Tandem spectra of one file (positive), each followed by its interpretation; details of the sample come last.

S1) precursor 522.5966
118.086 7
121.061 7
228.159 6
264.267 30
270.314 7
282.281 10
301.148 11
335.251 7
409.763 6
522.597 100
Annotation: Tentative composition C36H76N+. RT = 494 s

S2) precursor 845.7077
183.962 6
184.073 100
184.109 10 C6H19NO3P+
185.074 20
185.115 7
204.088 11 C11H12N2O2+•
264.269 5
366.138 6
473.437 6
845.704 7 C48H98N2O7P+ precursor
Annotation: Ion C48H98N2O7P+, likely [M+NH4]+ of C48H94NO7P; structure open. This scan alone may not settle the call. Confidence 0.70. RT = 528 s

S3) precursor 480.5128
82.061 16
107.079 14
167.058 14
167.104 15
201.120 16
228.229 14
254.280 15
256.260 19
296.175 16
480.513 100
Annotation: Tentative composition C32H66NO+. This scan alone may not settle the call. Much of the strong signal is not assigned to this ion. RT = 475 s

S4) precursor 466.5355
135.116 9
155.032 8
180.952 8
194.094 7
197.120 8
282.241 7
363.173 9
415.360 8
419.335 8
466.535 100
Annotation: Tentative composition C32H68N+. RT = 547 s

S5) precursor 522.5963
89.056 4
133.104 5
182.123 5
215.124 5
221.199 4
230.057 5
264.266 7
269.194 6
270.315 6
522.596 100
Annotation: Tentative composition C36H76N+. RT = 515 s

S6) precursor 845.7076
104.107 9 C5H14NO+
184.072 100
204.089 11 C11H12N2O2+•
278.115 9
397.362 9
560.495 10
661.610 19
662.615 13
704.663 10 C42H91NO4P+ (loss of C6H7NO3)
845.698 9
Annotation: Tentatively the lipid PC O-40:2 (C48H94NO7P, [M+NH4]+). Confidence 0.58. RT = 482 s

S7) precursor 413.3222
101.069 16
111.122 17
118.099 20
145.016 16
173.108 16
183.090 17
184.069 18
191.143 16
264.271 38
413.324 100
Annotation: Not annotated. RT = 521 s

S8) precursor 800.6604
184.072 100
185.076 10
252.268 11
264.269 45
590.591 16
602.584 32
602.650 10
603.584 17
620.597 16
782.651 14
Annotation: Neutral losses: H2O to 782.651, C6H12O6 to 620.597. RT = 462 s

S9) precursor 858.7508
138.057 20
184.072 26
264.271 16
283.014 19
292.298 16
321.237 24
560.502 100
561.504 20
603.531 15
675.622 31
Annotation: Tentative composition C54H100NO6+. This scan alone may not settle the call. RT = 478 s

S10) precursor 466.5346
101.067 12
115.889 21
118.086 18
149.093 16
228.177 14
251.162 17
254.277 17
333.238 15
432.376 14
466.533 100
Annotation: Tentative composition C32H68N+. Much of the strong signal is not assigned to this ion. RT = 514 s

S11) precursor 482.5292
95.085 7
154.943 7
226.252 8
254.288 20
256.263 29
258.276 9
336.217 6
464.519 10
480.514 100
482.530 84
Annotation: Composition C32H68NO+; not identified further. This scan alone may not settle the call. RT = 547 s

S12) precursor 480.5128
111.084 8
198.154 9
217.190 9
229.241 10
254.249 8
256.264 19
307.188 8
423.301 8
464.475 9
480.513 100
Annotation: Tentative composition C32H66NO+. RT = 508 s

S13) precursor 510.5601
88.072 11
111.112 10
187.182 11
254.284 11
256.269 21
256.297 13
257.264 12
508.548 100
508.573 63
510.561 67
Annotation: Tentative composition C34H72NO+. RT = 535 s

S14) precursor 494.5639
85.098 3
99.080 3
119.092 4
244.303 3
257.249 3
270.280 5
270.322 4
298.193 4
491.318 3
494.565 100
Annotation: Tentative composition C34H72N+. This scan alone may not settle the call. RT = 541 s

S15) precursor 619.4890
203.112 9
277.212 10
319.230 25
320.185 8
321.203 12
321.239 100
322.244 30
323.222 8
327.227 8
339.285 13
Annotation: Tentative composition C38H67O6+. This scan alone may not settle the call. Much of the strong signal is not assigned to this ion. RT = 467 s

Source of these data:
Mass spectrometer: maXis
Run details: run type: blank
Study: WinCF pH Experiments
